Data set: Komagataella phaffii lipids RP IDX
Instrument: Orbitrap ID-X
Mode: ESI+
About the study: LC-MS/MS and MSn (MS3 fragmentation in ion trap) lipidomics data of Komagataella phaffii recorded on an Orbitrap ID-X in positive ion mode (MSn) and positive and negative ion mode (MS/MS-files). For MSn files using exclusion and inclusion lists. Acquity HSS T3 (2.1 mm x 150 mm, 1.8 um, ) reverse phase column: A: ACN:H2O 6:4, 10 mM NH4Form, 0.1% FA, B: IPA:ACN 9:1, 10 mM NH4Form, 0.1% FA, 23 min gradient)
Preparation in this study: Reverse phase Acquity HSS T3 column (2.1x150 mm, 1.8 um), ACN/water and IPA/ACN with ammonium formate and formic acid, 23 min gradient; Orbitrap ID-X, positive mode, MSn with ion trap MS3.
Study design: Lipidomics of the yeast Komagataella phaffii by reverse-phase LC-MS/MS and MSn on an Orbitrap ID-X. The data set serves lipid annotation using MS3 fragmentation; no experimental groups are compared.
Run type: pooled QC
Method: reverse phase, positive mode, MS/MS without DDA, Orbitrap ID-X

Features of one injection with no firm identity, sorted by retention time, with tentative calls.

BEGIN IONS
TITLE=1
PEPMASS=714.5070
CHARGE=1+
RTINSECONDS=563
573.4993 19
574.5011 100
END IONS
Ion formula probably C39H73NO8P+.

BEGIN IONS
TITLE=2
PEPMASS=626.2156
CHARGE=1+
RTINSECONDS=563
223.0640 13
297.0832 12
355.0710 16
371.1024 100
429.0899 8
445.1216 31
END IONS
Likely siloxane background ion. A better scan would help confirm this.

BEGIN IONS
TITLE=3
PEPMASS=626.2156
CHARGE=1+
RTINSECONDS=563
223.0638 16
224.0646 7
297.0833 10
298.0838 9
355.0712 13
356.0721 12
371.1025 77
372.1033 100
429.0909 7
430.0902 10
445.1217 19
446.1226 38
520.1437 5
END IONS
Likely siloxane background ion. A better scan would help confirm this.

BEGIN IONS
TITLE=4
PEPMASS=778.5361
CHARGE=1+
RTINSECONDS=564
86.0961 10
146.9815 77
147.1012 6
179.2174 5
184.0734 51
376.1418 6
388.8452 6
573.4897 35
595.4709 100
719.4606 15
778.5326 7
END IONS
Ion formula probably C42H78NNaO8P+. Class: Glycerophospholipids.
Annotated peaks: 86.0961 = C5H12N+; 146.9815 = C2H5NaO4P+; 147.1012 = C7H15O3+; 573.4897 = C40H63NO+•; 595.4709 = C39H63O4+; 719.4606 = C39H69NaO8P+ (loss of C3H9N); 778.5326 = C42H78NNaO8P+ (precursor)

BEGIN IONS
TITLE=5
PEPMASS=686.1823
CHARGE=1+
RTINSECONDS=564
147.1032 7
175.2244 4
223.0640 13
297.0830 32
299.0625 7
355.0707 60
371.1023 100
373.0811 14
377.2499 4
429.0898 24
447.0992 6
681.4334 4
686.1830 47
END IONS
Likely siloxane background ion.

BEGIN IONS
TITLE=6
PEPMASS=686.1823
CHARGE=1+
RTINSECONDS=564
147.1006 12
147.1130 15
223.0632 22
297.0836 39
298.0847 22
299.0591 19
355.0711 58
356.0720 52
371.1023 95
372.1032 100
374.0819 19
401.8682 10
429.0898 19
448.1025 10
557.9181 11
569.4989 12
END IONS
Likely siloxane background ion. A better scan would help confirm this.

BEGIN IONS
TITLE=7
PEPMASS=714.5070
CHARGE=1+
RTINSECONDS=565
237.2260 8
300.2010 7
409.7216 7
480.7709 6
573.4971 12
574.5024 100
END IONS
Ion formula probably C39H73NO8P+.

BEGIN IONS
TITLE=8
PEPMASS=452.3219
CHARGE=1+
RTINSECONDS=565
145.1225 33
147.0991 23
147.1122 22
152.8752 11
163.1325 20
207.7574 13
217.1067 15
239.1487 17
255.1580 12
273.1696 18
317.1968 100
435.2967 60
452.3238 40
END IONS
Small ions: 163.1325 C8H19O3+, 147.1122 C6H15N2O2+, 145.1225 C8H17O2+.
